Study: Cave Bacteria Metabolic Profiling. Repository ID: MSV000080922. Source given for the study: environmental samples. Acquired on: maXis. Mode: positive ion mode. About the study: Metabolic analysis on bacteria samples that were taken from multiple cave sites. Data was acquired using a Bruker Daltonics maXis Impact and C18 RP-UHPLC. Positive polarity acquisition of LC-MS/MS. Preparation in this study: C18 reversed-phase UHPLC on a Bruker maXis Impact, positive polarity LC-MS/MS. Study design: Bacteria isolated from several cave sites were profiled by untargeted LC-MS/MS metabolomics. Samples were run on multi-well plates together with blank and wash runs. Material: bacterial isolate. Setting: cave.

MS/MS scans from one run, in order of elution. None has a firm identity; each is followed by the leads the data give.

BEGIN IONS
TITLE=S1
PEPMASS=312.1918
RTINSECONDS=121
84.0807 6 C5H10N+
98.0612 8 C5H8NO+
110.0715 18 C5H8N3+
114.0906 6 C6H12NO+
116.0706 37 C5H10NO2+
120.0809 14 C8H10N+
126.0560 5 C6H8NO2+
129.1041 5 C6H13N2O+
130.0890 9
134.0436 6 C4H8NO4+
150.0524 5 C3H8N3O4+
152.0847 5
152.1075 5 C9H14NO+
155.0795 6
169.1345 42 C9H17N2O+
170.1338 9
171.0267 5
173.0012 5
175.1201 6
178.1272 6
179.0863 5 C14H11+
181.0647 5
182.0423 5
183.1507 5 C10H19N2O+
188.0708 6
197.1285 11 C10H17N2O2+
204.1335 7 C8H18N3O3+
213.1230 100 C10H17N2O3+ (C5H9NO lost)
214.1277 10
221.1056 5
227.0434 6
227.1082 6
241.0299 7
243.0436 6
269.1556 6
294.1494 6
END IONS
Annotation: Tentatively Val-pro-pro, CC(C)C(N)C(=O)N1CCCC1C(=O)N1CCCC1C(=O)O or a related isomer (C15H25N3O4, [M+H]+). Estimated probability 0.54.
Possible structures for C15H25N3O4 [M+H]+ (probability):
  Val-pro-pro, CC(C)C(N)C(=O)N1CCCC1C(=O)N1CCCC1C(=O)O, p=54%
  Pro-Val-Pro, CC(C)C(NC(=O)C1CCCN1)C(=O)N1CCCC1C(=O)O, p=9%
  not listed, p=37%

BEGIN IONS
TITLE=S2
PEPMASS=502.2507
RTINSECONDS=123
102.0541 5 C4H8NO2+
126.0548 10 C6H8NO2+
129.1037 5 C6H13N2O+
130.0506 6 C5H8NO3+
136.0747 5 C8H10NO+
147.0767 15 C5H11N2O3+
171.0767 8 C7H11N2O3+
187.1081 100 C8H15N2O3+
188.1110 11
189.0857 9
197.1272 8
199.0709 21 C8H11N2O4+
201.1235 6 C9H17N2O3+
203.1021 5 C8H15N2O4+
217.0815 15 C8H13N2O5+
217.1173 8 C9H17N2O4+
218.0853 5
227.1039 10 C10H15N2O4+
233.1278 11 C13H17N2O2+
244.1290 40 C10H18N3O4+
245.1351 5
286.1775 5
298.1375 9
END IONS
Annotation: C21H36N5O9+; most likely C21H35N5O9 as [M+H]+. No structure assigned. A better scan would help confirm this. Estimated probability 0.82.

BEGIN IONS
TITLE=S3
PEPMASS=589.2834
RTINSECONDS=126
105.0652 4 C3H9N2O2+
116.0702 5 C5H10NO2+
155.1222 4
185.0573 6
187.1076 100 C8H15N2O3+
188.1090 7
189.0838 7
199.0733 4
201.1241 8 C9H17N2O3+
202.0817 11 C7H12N3O4+
203.0674 12
217.0819 6
258.1071 4
259.1034 6
268.0916 10
276.1163 4
285.1191 22
286.1029 31
286.1738 5
287.1101 8
303.1287 17
304.1146 15
331.1615 4
357.1759 13
367.1613 4
375.1858 12
384.1849 6
385.1716 14
403.1803 6
END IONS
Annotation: Best ion formula, uncertain: C24H41N6O11+. Estimated probability 0.55.

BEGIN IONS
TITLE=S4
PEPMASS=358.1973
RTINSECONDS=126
84.0457 8 C4H6NO+
86.0976 16 C5H12N+
101.0710 4 C4H9N2O+
102.0548 4 C4H8NO2+
110.0715 6 C5H8N3+
116.0695 4 C5H10NO2+
128.0862 4
129.1025 21 C6H13N2O+
130.0510 6 C5H8NO3+
139.0971 5
141.1043 4 C7H13N2O+
147.0777 8 C5H11N2O3+
155.0824 8 C7H11N2O2+
167.0797 5
171.0610 8 C3H11N2O6+
175.1133 6 C12H15O+
178.0741 9
179.0710 4 C10H11O3+
180.1136 6 C9H14N3O+
181.0976 19 C9H13N2O2+
183.1490 14 C10H19N2O+
199.1093 5 C9H15N2O3+
207.0953 4 C7H15N2O5+
208.1038 6
209.0932 16 C10H13N2O3+
224.0760 6
229.1569 11
244.1303 5 C10H18N3O4+
245.1127 100 C10H17N2O5+
246.1160 7
247.1187 5
END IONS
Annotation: Tentatively Ile-Pro-Glu, CCC(C)C(N)C(=O)N1CCCC1C(=O)NC(CCC(=O)O)C(=O)O or a related isomer (C16H27N3O6, [M+H]+). Estimated probability 0.51.

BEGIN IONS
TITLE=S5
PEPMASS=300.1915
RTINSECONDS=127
84.0809 29 C5H10N+
86.0973 13 C5H12N+
91.0499 9 C2H7N2O2+
98.0221 9 C4H4NO2+
105.0704 12 C8H9+
110.0702 30 C5H8N3+
111.0740 15
112.0865 12 C5H10N3+
115.0908 12
116.0693 8 C5H10NO2+
129.1012 37 C6H13N2O+
130.0811 12
132.0466 12
132.1018 9 C6H14NO2+
141.0675 9 C6H9N2O2+
141.1046 15
147.1124 14 C6H15N2O2+
152.0767 10
166.0885 8
173.1278 9 C8H17N2O2+
175.1209 13
181.1003 8
182.0808 10 C9H12NO3+
183.1447 9
186.1249 9 C8H16N3O2+
195.0846 9
195.1103 9
197.1262 14
201.0969 12
201.1195 12
211.1397 9
229.1558 100 C11H21N2O3+ (C3H5NO lost)
230.1575 29
253.1576 9 C13H21N2O3+ (CH5NO lost)
285.0770 13
290.1471 9
END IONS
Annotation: C14H26N3O4+; most likely C14H25N3O4 as [M+H]+. No structure assigned. A better scan would help confirm this. Estimated probability 0.77.
Possible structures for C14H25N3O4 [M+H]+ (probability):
  Ala-Pro-Ile, CCC(C)C(NC(=O)C1CCCN1C(=O)C(C)N)C(=O)O, p=23%
  Ala-Pro-Leu, CC(C)CC(NC(=O)C1CCCN1C(=O)C(C)N)C(=O)O, p=9%
  not listed, p=68%

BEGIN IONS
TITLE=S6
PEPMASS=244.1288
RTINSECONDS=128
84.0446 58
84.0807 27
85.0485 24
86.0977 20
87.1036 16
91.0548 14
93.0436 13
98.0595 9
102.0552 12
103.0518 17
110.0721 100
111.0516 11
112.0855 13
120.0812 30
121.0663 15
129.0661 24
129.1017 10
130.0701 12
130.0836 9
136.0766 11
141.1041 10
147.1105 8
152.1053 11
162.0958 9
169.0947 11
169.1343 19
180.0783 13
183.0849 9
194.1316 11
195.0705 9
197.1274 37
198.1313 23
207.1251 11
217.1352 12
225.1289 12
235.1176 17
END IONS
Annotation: Mass differences fit C5H8O4 to 112.0855. Low-mass fragments fit 141.1041 C7H13N2O+, 102.0552 C4H8NO2+, 86.0977 C5H12N+, 84.0807 C5H10N+. Commonly read as 86.0977 (leucine or isoleucine immonium), 84.0807 (lysine or pipecolate immonium), though other structures fit. Candidate ion formulas, none certain: C10H18N3O4+ 0.42. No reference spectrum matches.

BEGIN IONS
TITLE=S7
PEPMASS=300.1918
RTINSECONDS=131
84.0424 7
84.0810 24 C5H10N+
86.0978 30 C5H12N+
96.0814 7 C6H10N+
102.0564 9 C4H8NO2+
110.0716 26 C5H8N3+
112.0738 6
119.0354 6 C4H7O4+
120.0804 10 C8H10N+
122.0709 6 C6H8N3+
127.0870 7 C6H11N2O+
129.1026 17 C6H13N2O+
130.0863 6 C6H12NO2+
130.1024 8
136.0622 100 C4H10NO4+
137.0632 11
141.1029 10 C7H13N2O+
142.0858 8 C7H12NO2+
147.1115 7 C6H15N2O2+
155.0925 8
163.0948 7
164.0816 6 C8H10N3O+
164.1169 6 C9H14N3+
166.0966 6 C8H12N3O+
169.0949 7
175.1186 10
182.0608 6
183.1522 12
195.1095 6
213.0924 12
214.0278 7
229.1547 78 C11H21N2O3+ (C3H5NO lost)
230.1585 16
238.0328 9
244.1666 7 C11H22N3O3+ (C3H4O lost)
278.1628 8
END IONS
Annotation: Best ion formula, uncertain: C14H26N3O4+. A better scan would help confirm this. Estimated probability 0.73.
Possible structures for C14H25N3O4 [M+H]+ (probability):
  Ala-Pro-Ile, CCC(C)C(NC(=O)C1CCCN1C(=O)C(C)N)C(=O)O, p=13%
  Ala-Pro-Leu, CC(C)CC(NC(=O)C1CCCN1C(=O)C(C)N)C(=O)O, p=4%
  not listed, p=83%

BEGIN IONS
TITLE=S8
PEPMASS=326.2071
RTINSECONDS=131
85.0473 6
86.0970 6 C5H12N+
97.0758 9 C5H9N2+
110.0715 15 C5H8N3+
116.0714 34 C5H10NO2+
120.0813 11 C8H10N+
127.0856 5 C6H11N2O+
129.1043 8
136.0365 5
137.0685 5
140.0039 5
144.0198 5
156.0757 10 C6H10N3O2+
157.1299 5
158.0919 5 C6H12N3O2+
159.0878 8
166.0599 5 C7H8N3O2+
169.1349 6 C9H17N2O+
175.1190 5
181.1000 7 C14H13+
183.1490 7 C10H19N2O+
194.1291 5 C10H16N3O+
195.0886 7
195.0958 6
196.0819 6
200.1500 5
207.0842 5
208.0705 5
211.1446 6 C11H19N2O2+
213.1237 100 C10H17N2O3+
214.1244 7
217.1205 6
227.1121 5
240.1329 7 C11H18N3O3+ (C5H10O lost)
272.1317 9
303.0823 8
END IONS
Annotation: C16H28N3O4+; most likely C16H27N3O4 as [M+H]+. No structure assigned. Estimated probability 0.76.
Possible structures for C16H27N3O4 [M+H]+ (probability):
  Ile-Pro-Pro, CCC(C)C(N)C(=O)N1CCCC1C(=O)N1CCCC1C(=O)O, p=34%
  Leu-Pro-Pro, CC(C)CC(N)C(=O)N1CCCC1C(=O)N1CCCC1C(=O)O, p=12%
  not listed, p=54%

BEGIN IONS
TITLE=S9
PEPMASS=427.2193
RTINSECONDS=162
86.0974 6 C5H12N+
110.0724 4 C5H8N3+
116.0709 5 C5H10NO2+
127.0864 7 C6H11N2O+
129.1032 8 C6H13N2O+
140.0706 22 C7H10NO2+
147.0770 10 C5H11N2O3+
155.0821 10 C7H11N2O2+
157.0626 4 C6H9N2O3+
167.0816 7 C8H11N2O2+
169.1324 19 C9H17N2O+
183.1498 16 C10H19N2O+
185.0926 14 C8H13N2O3+
197.1291 9 C10H17N2O2+
211.1431 8 C11H19N2O2+
212.1039 5 C9H14N3O3+
213.0860 6 C9H13N2O4+
215.1396 100 C10H19N2O3+
216.1424 13
217.1203 10
226.1548 5 C11H20N3O2+
227.1042 6
235.1084 5 C12H15N2O3+
244.1283 12 C10H18N3O4+
314.1703 8 C14H24N3O5+
329.1838 7 C14H25N4O5+ (C5H6O2 lost)
END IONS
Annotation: C19H31N4O7+; most likely C19H30N4O7 as [M+H]+. No structure assigned. Estimated probability 0.74.

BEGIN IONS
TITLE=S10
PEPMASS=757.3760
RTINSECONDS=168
157.0980 82 C7H13N2O2+
158.1002 6
185.0929 84 C8H13N2O3+
186.0947 8
199.1084 10 C9H15N2O3+
217.1183 6
227.1038 29
229.1544 6
244.1297 6
264.1362 7
282.1462 13
324.1555 14
328.2223 5
340.1861 16
347.1933 6
383.1945 9
393.1782 6
409.2453 6
411.1881 72
412.1909 15
437.2408 9
454.2305 7
496.2769 20
506.2620 6
524.2720 51
525.2758 15
551.2814 5
573.2907 25
574.2854 9
638.3166 16 C28H44N7O10+
639.3127 8
670.3440 20 C29H48N7O11+ (C3H5NO2 lost)
671.3439 11
739.3629 6 C32H51N8O12+ (H2O lost)
740.3582 11
757.3752 100 C32H53N8O13+ precursor
END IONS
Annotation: C32H53N8O13+; most likely C32H52N8O13 as [M+H]+. No structure assigned. Estimated probability 0.83.

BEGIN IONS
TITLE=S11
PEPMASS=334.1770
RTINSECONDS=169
110.0707 7 C5H8N3+
120.0810 14 C8H10N+
129.1023 5 C6H13N2O+
141.1029 19 C7H13N2O+
166.0874 6 C9H12NO2+
217.1325 8 C13H17N2O+
263.1398 100 C14H19N2O3+ (C3H5NO lost)
264.1425 9
END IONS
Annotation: Tentatively Ala-Pro-Phe, CC(N)C(=O)N1CCCC1C(=O)NC(Cc1ccccc1)C(=O)O or a related isomer (C17H23N3O4, [M+H]+). Estimated probability 0.63.
Possible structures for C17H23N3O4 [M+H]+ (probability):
  Ala-Pro-Phe, CC(N)C(=O)N1CCCC1C(=O)NC(Cc1ccccc1)C(=O)O, p=63%
  not listed, p=37%

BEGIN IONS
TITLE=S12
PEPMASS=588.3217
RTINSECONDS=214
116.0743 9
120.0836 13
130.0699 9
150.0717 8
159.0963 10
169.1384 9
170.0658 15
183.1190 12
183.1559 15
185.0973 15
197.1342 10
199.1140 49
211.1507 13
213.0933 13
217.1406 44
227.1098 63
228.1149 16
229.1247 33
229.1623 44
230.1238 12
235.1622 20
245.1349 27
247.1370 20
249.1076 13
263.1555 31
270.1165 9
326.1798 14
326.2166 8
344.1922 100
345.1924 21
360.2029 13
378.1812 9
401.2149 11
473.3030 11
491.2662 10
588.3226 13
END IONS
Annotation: C29H43N6O7+; most likely C29H42N6O7 as [M+H]+. No structure assigned. The selected precursor is its M+1 isotope peak. Estimated probability 0.73.

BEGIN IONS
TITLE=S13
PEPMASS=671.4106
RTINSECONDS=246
120.0810 5 C8H10N+
217.1335 9 C13H17N2O+
245.1278 11 C14H17N2O2+
279.1697 9
342.1797 5
360.1903 6
376.2216 19
473.2748 100
474.2773 26
475.2786 5
END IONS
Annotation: Tentatively CC(C)CC(NC(=O)C(Cc1ccccc1)NC(=O)C1CCCN1C(=O)C1CCCN1C(=O)C(NC(=O)C(N)C(C)C)C(C)C)C(=O)O or a related isomer (C35H54N6O7, [M+H]+). Likely class: Polypeptides. Estimated probability 0.58.
Possible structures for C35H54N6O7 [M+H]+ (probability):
  CC(C)CC(NC(=O)C(Cc1ccccc1)NC(=O)C1CCCN1C(=O)C1CCCN1C(=O)C(NC(=O)C(N)C(C)C)C(C)C)C(=O)O, p=58%
  CCC(C)C(NC(=O)C(Cc1ccccc1)NC(=O)C1CCCN1C(=O)C1CCCN1C(=O)C(NC(=O)C(N)C(C)C)C(C)C)C(=O)O (in silico), p=5%
  not listed, p=37%

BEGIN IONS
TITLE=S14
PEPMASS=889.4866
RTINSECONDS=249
155.0822 6 C7H11N2O2+
217.1344 15 C13H17N2O+
229.1561 30 C11H21N2O3+
230.1585 4
235.1458 5
245.1295 13
263.1407 12
286.1773 14
337.2278 5
360.1945 10
383.2311 100
384.2340 21
399.2027 7
530.3004 5
627.3530 35
628.3548 11
661.3394 5
889.4860 22 C46H65N8O10+ precursor
END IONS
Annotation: Tentatively CCC(C)C(NC(=O)C1CCCN1C(=O)CNC(=O)C1CCCN1C(=O)C(Cc1ccccc1)NC(=O)C1CCCN1C(=O)C(Cc1ccc(O)cc1)NC(=O)C(N)C(C)C)C(=O)O or a related isomer (C46H64N8O10, [M+H]+). Likely class: Carboxylic acids and derivatives. Estimated probability 0.51.
Possible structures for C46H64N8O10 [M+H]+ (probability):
  CCC(C)C(NC(=O)C1CCCN1C(=O)CNC(=O)C1CCCN1C(=O)C(Cc1ccccc1)NC(=O)C1CCCN1C(=O)C(Cc1ccc(O)cc1)NC(=O)C(N)C(C)C)C(=O)O, p=38%
  not listed, p=62%

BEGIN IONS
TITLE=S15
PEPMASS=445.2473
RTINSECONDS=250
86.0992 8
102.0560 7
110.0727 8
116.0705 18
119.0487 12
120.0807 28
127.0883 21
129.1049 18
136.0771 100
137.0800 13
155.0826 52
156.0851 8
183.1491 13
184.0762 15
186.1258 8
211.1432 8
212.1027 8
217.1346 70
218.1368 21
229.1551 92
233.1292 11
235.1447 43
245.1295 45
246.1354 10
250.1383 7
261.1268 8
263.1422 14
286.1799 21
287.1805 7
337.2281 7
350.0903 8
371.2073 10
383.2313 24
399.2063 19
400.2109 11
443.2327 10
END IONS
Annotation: Mass differences fit C2H6O to 399.2063. Low-mass fragments fit 127.0883 C6H11N2O+, 116.0705 C5H10NO2+, 102.0560 C4H8NO2+. Formula: undetermined. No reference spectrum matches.

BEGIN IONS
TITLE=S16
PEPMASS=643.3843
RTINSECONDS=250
110.0704 6 C5H8N3+
116.0717 11 C5H10NO2+
120.0824 9 C8H10N+
142.1248 7
147.0778 7 C5H11N2O3+
155.0827 16 C7H11N2O2+
156.0839 7
183.1500 17 C10H19N2O+
201.1220 10
211.1459 9
217.1340 43 C13H17N2O+
218.1385 6
226.1248 6 C15H16NO+
229.1127 6 C5H17N4O6+
229.1562 100
230.1144 6 C9H16N3O4+
230.1576 12
231.1641 8
244.1306 8
245.1313 9
263.1408 7
266.1138 9 C12H16N3O4+
268.1663 15 C13H22N3O3+
274.1570 10
301.1302 5
302.1505 8 C16H20N3O3+
326.2075 8
327.2154 7
342.2373 14
360.1986 6
385.1909 5 C20H25N4O4+
387.2427 19
416.2318 8 C21H30N5O4+
473.2815 8
532.2404 7
643.3813 11 C33H51N6O7+ precursor
END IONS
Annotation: C33H51N6O7+; most likely C33H50N6O7 as [M+H]+. No structure assigned. A better scan would help confirm this. Estimated probability 0.82.
